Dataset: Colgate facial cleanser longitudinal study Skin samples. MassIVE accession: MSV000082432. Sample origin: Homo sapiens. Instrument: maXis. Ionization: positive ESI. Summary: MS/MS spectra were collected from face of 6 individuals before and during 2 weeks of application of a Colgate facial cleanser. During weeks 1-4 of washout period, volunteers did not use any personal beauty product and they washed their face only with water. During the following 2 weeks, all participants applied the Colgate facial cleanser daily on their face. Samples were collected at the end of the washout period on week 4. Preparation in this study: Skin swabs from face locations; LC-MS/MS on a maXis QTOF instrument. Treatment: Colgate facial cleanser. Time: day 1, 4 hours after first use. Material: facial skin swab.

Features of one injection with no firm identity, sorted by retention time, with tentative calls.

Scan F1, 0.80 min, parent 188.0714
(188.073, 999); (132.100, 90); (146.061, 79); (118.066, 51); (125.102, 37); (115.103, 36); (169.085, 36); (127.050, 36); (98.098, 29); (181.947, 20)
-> Neutral losses: C2H2O to 146.061. Low-mass fragments fit 118.066 C8H8N+. Formula: undetermined. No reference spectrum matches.

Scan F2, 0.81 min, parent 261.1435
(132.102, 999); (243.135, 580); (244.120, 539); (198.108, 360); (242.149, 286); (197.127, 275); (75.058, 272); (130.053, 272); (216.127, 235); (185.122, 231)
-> Neutral losses: CH2O2 + H2O to 197.127, C5H7NO3 to 132.102. Low-mass fragments fit 132.102 C6H14NO2+. Formula: undetermined. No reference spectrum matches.

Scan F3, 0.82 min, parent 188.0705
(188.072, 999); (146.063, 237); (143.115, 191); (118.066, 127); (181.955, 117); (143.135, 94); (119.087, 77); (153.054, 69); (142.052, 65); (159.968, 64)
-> Best ion formula, uncertain: C11H10NO2+. May be an in-source fragment.

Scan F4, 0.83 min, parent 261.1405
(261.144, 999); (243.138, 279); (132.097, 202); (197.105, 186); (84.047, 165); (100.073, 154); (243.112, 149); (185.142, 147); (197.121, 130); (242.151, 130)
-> Neutral losses: C5H7NO3 to 132.097. Formula: undetermined. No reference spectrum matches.

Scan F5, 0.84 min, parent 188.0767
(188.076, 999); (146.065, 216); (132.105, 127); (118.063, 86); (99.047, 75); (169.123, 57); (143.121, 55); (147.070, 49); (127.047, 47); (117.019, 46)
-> Neutral losses: C2H2O to 146.065. Formula: undetermined. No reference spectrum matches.

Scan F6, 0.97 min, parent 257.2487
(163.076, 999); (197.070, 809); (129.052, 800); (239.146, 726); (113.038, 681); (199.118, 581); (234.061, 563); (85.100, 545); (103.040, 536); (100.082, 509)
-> Low-mass fragments fit 85.100 C6H13+. Formula: undetermined. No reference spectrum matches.

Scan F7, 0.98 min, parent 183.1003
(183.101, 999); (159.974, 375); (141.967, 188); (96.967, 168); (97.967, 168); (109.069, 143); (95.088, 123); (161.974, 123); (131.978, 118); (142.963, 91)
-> Best ion formula, uncertain: C10H15O3+. This scan alone may not settle the call.

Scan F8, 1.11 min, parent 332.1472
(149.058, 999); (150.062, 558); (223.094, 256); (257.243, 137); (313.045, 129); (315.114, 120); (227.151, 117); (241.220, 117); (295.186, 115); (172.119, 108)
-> Best ion formula, uncertain: C18H22NO5+. Some main peaks are unassigned, so the spectrum may be mixed.

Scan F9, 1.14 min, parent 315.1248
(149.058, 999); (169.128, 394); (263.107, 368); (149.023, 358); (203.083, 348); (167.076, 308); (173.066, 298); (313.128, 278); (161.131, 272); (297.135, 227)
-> Best ion formula, uncertain: C18H19O5+. This scan alone may not settle the call. Some main peaks are unassigned, so the spectrum may be mixed.

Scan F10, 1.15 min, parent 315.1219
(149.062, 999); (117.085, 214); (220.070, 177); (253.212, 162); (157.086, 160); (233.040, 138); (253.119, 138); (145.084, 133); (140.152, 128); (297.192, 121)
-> Best ion formula, uncertain: C18H19O5+. This scan alone may not settle the call. Some main peaks are unassigned, so the spectrum may be mixed.

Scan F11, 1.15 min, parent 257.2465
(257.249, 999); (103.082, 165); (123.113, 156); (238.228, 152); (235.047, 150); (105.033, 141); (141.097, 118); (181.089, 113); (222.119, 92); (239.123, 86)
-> Best ion formula, uncertain: C16H33O2+. This scan alone may not settle the call.

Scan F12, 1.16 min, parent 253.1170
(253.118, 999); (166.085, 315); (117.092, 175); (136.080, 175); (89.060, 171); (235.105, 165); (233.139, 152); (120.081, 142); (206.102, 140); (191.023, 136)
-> Neutral losses: H2O to 235.105. Low-mass fragments fit 120.081 C8H10N+, 89.060 C4H9O2+. Formula: undetermined. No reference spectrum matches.

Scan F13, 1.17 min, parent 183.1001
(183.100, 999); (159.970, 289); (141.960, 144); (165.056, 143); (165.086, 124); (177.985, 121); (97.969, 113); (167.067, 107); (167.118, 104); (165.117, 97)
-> Best ion formula, uncertain: C10H15O3+. This scan alone may not settle the call.

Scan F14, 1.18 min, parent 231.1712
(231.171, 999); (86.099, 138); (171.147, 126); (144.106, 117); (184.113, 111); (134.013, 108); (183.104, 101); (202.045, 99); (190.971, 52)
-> The ion is C11H23N2O3+. This scan alone may not settle the call.

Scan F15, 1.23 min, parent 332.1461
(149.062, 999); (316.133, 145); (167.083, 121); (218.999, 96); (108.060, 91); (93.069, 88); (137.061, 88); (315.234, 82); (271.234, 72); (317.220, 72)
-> Best ion formula, uncertain: C18H22NO5+. This scan alone may not settle the call. Some main peaks are unassigned, so the spectrum may be mixed.

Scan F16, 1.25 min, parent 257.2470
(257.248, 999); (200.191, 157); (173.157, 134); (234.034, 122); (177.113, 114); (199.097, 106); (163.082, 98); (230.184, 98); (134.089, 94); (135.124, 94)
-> Best ion formula, uncertain: C16H33O2+. This scan alone may not settle the call.

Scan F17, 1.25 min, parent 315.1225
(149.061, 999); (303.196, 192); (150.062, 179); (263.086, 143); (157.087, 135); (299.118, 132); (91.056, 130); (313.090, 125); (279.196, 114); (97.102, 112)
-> C18H19O5+; most likely C18H18O5 as [M+H]+. No structure assigned. Some main peaks are unassigned, so the spectrum may be mixed.

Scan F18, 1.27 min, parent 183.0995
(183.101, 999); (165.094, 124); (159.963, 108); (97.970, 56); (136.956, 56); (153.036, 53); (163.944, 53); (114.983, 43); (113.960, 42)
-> Best ion formula, uncertain: C10H15O3+. This scan alone may not settle the call.

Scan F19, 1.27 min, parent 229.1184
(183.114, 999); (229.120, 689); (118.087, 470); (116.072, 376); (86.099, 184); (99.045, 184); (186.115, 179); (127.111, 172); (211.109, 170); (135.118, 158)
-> Neutral losses: CH2O2 to 183.114. Low-mass fragments fit 118.087 C5H12NO2+, 99.045 C5H7O2+. Formula: undetermined. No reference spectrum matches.

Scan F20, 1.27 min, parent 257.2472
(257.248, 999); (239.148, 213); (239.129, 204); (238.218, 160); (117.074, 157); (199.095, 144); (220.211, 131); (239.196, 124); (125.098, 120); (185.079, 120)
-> Best ion formula, uncertain: C16H33O2+. This scan alone may not settle the call. Some main peaks are unassigned, so the spectrum may be mixed.

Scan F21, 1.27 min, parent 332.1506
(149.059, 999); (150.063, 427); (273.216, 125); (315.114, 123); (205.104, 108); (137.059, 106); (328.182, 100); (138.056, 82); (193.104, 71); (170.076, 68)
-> The ion is C18H22NO5+. This scan alone may not settle the call.
Assigned peaks: 137.059 C8H9O2+; 149.059 C9H9O2+

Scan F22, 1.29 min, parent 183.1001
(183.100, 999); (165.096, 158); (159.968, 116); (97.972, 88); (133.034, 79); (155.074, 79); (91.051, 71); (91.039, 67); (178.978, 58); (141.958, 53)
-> Best ion formula, uncertain: C10H15O3+. This scan alone may not settle the call.

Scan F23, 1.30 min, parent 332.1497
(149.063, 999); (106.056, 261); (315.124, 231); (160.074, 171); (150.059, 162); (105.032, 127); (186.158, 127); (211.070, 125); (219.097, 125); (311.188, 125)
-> Best ion formula, uncertain: C18H22NO5+. Some main peaks are unassigned, so the spectrum may be mixed.

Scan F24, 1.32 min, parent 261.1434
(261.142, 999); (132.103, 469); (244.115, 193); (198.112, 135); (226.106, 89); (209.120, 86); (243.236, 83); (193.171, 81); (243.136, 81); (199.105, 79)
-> [M+H]+ of C11H20N2O5; a weak lead is gamma-Glutamylleucine, CC(C)CC(NC(=O)CCC(N)C(=O)O)C(=O)O or something close to it.

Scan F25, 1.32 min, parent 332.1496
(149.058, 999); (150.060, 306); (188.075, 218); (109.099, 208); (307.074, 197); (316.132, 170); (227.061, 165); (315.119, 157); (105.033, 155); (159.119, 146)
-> Best ion formula, uncertain: C18H22NO5+. Some main peaks are unassigned, so the spectrum may be mixed.

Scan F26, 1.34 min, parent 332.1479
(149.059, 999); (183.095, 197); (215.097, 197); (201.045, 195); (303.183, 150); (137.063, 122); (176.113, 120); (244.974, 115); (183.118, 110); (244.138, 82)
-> Best ion formula, uncertain: C18H22NO5+.
Assigned peaks: 149.059 C9H9O2+; 183.118 C14H15+

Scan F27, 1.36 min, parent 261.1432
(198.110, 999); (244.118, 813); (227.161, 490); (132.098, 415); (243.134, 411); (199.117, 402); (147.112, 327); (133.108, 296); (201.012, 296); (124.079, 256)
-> Neutral losses: NH3 to 244.118. Formula: undetermined. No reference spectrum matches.

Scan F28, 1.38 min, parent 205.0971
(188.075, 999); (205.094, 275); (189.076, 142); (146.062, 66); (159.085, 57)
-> The ion is C11H13N2O2+. This scan alone may not settle the call. Some main peaks are unassigned, so the spectrum may be mixed.

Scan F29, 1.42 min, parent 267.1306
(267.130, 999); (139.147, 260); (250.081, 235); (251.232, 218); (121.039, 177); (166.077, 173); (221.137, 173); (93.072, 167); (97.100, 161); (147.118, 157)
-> Low-mass fragments fit 97.100 C7H13+. Formula: undetermined. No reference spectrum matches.

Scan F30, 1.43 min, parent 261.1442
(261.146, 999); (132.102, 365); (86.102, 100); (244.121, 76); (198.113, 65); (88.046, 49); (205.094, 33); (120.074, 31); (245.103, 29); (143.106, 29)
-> [M+H]+ of C11H20N2O5; a weak lead is gamma-Glutamylleucine, CC(C)CC(NC(=O)CCC(N)C(=O)O)C(=O)O or something close to it.
Assigned peaks: 132.102 C6H14NO2+; 143.106 C8H15O2+; 198.113 C10H16NO3+ loss of CH5NO2; 261.146 C11H21N2O5+ (precursor)
Possible structures for C11H20N2O5 [M+H]+ (probability): gamma-Glutamylleucine, CC(C)CC(NC(=O)CCC(N)C(=O)O)C(=O)O: 0.56; gamma-Glu-Ile, CCC(C)C(NC(=O)CCC(N)C(=O)O)C(=O)O: 0.09; Glu-Leu, CC(C)CC(NC(=O)C(N)CCC(=O)O)C(=O)O: 0.05; 2-[[(4S)-4-amino-4-carboxybutanoyl]amino]hexanoic acid, CCCCC(NC(=O)CCC(N)C(=O)O)C(=O)O: 0.03; other: 0.27
